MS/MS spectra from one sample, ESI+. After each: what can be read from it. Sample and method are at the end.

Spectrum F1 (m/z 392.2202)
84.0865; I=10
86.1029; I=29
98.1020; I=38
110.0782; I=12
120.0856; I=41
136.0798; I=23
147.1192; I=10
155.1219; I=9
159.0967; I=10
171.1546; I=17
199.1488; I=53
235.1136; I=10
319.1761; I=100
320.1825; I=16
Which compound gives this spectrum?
Ion formula probably C20H30N3O5+. This scan alone may not settle the call. tR 3.5 min.

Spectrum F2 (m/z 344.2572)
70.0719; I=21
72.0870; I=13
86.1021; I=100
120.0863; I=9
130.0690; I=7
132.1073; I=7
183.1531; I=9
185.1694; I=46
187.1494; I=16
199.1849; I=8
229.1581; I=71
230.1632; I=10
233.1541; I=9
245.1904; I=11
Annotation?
C17H34N3O4+; most likely C17H33N3O4 as [M+H]+. No structure assigned. Some main peaks are unassigned, so the spectrum may be mixed. tR 3.4 min.

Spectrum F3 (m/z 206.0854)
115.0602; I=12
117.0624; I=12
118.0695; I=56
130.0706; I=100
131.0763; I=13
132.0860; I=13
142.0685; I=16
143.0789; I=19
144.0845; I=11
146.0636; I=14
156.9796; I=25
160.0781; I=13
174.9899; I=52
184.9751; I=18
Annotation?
Mass differences fit C2H4O2 to 146.0636, CH2O2 + H2O to 142.0685, C2H2O3 to 132.0860. No formula scored well. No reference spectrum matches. tR 3.4 min.

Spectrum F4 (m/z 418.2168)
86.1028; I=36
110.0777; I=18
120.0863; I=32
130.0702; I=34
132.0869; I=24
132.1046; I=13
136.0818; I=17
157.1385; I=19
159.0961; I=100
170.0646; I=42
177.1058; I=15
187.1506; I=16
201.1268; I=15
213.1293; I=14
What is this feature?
No formula scored well. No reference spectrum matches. tR 3.5 min.

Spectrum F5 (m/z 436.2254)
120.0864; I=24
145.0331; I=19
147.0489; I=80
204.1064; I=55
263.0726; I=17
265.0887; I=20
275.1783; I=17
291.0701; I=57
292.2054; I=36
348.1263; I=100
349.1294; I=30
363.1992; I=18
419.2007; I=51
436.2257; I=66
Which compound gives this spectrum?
C25H30N3O4+; most likely C25H29N3O4 as [M+H]+. No structure assigned. tR 3.6 min.

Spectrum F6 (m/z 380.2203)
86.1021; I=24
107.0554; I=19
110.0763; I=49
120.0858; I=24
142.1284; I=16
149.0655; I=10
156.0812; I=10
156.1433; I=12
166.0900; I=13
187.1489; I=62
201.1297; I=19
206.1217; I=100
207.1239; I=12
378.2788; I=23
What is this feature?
Composition C19H30N3O5+; not identified further. This scan alone may not settle the call. Some main peaks are unassigned, so the spectrum may be mixed. tR 3.5 min.

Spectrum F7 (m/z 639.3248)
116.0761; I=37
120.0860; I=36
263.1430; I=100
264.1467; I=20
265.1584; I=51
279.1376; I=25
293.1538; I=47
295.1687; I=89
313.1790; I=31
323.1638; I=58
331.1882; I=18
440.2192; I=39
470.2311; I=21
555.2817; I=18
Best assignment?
Ion formula probably C30H47N4O11+. tR 3.5 min.
Candidates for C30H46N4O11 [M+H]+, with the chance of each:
- CC(C)CC(NC(=O)C(NCC(=O)C(O)C(O)C(O)CO)C(C)O)C(=O)NC(Cc1ccccc1)C(=O)N1CCCC1C(=O)O (in silico) 0.14
- not listed 0.86
Assigned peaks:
- 331.1882 C15H27N2O6+

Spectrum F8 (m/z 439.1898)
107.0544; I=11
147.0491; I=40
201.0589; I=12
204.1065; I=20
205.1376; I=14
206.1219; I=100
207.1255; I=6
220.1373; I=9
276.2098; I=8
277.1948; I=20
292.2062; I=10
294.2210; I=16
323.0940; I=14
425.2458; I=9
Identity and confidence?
Ion formula probably C24H27N2O6+. This scan alone may not settle the call. Some main peaks are unassigned, so the spectrum may be mixed. tR 3.5 min.

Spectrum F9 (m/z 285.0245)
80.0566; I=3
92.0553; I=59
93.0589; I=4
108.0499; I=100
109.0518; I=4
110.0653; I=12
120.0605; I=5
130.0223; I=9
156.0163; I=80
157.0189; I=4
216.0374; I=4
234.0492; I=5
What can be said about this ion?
Ion formula probably C10H10ClN4O2S+. This scan alone may not settle the call. Some main peaks are unassigned, so the spectrum may be mixed. tR 3.4 min.

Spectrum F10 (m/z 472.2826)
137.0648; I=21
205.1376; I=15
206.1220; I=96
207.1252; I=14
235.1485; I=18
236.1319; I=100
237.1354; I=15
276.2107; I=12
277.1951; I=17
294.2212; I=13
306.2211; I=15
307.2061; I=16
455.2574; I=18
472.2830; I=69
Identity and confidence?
Ion formula probably C26H38N3O5+. tR 3.4 min.
Candidates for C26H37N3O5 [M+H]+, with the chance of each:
- COc1cc(CCC(=O)NCCCN(CCCCN)C(=O)CCc2ccc(O)cc2)ccc1O (in silico) 0.07
- COc1cc(CCC(=O)NCCCCNCCCNC(=O)CCc2ccc(O)cc2)ccc1O (in silico) 0.03
- not listed 0.90
Assigned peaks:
- 472.2830 C26H38N3O5+ (precursor)
- 455.2574 C26H35N2O5+ (NH3 lost)
- 235.1485 C18H19+

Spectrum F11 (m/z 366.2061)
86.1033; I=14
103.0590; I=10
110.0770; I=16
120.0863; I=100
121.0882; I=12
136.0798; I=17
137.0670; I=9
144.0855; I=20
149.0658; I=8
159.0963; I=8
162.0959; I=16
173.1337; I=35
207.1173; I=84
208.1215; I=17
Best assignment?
Ion formula probably C18H28N3O5+. This scan alone may not settle the call. tR 3.5 min.

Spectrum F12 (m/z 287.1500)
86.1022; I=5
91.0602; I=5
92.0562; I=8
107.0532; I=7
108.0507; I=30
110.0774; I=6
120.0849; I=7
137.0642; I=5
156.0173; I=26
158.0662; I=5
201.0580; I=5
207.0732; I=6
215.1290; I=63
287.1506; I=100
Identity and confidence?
Ion formula probably C12H24NaO6+. This scan alone may not settle the call. tR 3.5 min.

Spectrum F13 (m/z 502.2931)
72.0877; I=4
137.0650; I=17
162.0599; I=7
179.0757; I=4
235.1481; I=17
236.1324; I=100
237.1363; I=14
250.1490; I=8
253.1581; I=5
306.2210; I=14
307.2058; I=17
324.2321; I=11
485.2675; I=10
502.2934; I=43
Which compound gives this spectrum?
Ion formula probably C27H40N3O6+. tR 3.5 min.
Candidates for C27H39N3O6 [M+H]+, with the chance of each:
- COc1cc(CCC(=O)NCCCN(CCCCN)C(=O)CCc2ccc(O)c(OC)c2)ccc1O (in silico) 0.09
- COc1cc(CCC(=O)NCCCCNCCCNC(=O)CCc2ccc(O)c(OC)c2)ccc1O (in silico) 0.04
- not listed 0.87
Assigned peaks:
- 502.2934 C27H40N3O6+ (precursor)
- 485.2675 C27H37N2O6+ (NH3 lost)
- 235.1481 C18H19+

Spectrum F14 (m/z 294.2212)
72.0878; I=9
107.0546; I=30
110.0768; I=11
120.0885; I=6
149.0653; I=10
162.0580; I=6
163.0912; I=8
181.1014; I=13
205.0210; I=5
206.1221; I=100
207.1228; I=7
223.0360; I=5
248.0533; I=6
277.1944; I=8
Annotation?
Ion formula probably C16H28N3O2+. Some main peaks are unassigned, so the spectrum may be mixed. tR 3.4 min.

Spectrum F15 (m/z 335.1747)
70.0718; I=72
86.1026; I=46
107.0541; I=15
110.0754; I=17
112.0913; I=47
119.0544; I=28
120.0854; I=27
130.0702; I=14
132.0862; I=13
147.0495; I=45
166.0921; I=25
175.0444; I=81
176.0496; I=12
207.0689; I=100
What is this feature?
Ion formula probably C16H23N4O4+. This scan alone may not settle the call. Some main peaks are unassigned, so the spectrum may be mixed. tR 3.4 min.

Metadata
Sample origin: Mus musculus
Instrument: impact
Material: feces
Time: day 35 post-infection
Extract: 50% methanol
Latitude and longitude as deposited: 32.84 N, 117.26 W
Infection phase: post
Health: healthy
Treatment: uninfected control
Method: LC-MS C18 positive ESI, maXis Impact
